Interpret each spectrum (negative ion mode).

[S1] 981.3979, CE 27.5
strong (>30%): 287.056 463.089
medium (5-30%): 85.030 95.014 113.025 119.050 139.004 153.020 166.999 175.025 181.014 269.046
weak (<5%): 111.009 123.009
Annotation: Small ions: 113.025 C5H5O3-, 95.014 C5H3O2-, 85.030 C4H5O2-.

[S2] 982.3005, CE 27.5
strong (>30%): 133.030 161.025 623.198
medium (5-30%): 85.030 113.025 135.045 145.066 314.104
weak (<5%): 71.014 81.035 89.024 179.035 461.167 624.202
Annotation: Small ions: 113.025 C5H5O3-, 85.030 C4H5O2-.

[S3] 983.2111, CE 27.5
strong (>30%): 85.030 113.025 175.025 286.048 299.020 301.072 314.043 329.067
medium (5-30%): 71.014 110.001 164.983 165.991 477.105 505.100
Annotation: Small ions: 113.025 C5H5O3-, 85.030 C4H5O2-, 71.014 C3H3O2-.

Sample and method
Study organism: Scutellaria barbata
Instrument: Q Exactive
Study: Reference metabolome of Scutellaria barbata, several tissues, redundant spectra removed
